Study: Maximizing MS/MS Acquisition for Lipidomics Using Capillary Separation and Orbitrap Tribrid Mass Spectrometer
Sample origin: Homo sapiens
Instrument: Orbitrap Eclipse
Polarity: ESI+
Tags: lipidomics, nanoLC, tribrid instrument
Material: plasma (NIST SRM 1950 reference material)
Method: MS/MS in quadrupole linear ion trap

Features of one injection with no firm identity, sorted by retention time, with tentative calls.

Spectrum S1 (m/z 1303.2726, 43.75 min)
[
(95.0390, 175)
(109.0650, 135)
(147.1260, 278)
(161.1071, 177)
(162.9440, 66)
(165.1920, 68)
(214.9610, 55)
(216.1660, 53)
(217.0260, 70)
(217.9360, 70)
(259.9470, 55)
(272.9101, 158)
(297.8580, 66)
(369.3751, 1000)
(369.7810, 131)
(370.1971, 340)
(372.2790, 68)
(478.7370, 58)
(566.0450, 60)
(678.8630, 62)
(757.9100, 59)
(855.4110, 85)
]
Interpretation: No confident match or formula.

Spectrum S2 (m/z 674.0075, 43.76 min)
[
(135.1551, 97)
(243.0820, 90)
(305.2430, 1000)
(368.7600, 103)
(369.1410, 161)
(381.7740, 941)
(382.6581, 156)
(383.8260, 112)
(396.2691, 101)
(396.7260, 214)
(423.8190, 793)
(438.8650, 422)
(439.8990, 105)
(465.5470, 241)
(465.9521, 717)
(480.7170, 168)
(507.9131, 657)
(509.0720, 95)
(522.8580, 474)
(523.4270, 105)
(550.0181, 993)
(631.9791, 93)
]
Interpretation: Likely inorganic or metal-containing ion. Confidence 0.65.

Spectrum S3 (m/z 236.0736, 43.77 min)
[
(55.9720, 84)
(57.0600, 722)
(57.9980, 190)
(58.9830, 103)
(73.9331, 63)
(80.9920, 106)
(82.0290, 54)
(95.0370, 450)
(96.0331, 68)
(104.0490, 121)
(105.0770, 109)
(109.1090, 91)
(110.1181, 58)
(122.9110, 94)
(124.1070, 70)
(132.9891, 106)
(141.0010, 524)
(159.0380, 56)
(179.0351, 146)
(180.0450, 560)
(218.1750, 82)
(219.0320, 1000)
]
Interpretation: No confident match or formula.

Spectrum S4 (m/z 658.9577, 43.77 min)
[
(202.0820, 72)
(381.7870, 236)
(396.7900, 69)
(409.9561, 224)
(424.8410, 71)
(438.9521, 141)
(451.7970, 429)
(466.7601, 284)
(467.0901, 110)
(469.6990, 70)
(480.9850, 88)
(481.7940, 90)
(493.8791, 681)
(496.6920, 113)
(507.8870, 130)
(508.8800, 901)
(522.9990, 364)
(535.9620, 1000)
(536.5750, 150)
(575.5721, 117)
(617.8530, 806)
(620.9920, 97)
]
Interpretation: Likely inorganic or metal-containing ion. Confidence 0.65.

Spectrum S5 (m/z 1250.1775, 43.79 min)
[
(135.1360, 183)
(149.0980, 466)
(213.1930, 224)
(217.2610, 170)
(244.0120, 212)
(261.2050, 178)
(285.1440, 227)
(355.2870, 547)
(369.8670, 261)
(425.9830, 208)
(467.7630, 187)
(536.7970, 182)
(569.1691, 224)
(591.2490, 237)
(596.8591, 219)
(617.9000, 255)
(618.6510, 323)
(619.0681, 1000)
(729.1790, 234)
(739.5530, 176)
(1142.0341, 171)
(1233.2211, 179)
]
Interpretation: Ion formula probably C86H153O4+. This ion alone may not settle the call. Much of the strong signal is not assigned to this ion.

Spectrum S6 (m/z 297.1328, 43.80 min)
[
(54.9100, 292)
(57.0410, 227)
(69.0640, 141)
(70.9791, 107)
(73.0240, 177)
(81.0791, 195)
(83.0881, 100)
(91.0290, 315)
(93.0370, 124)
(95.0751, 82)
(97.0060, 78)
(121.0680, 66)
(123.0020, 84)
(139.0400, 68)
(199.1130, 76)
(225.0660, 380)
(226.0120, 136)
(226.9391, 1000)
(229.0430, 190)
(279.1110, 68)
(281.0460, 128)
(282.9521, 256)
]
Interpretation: Unassigned.

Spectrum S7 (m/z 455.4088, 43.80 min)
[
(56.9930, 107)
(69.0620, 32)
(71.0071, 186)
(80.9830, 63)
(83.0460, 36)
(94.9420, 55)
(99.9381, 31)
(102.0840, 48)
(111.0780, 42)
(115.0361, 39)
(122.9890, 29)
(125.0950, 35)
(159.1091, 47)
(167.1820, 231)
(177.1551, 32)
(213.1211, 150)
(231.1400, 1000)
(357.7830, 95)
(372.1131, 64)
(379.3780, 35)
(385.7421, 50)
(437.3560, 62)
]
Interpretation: Ion formula probably C28H55O4+. This ion alone may not settle the call.

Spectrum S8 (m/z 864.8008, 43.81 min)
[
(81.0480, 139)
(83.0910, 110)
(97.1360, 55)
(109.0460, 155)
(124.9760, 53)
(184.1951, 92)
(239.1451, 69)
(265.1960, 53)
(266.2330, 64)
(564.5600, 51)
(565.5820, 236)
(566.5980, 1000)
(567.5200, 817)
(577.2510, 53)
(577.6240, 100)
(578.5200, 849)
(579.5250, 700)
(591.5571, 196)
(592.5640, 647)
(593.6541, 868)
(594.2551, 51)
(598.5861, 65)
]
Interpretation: Ion formula probably C54H106NO6+.
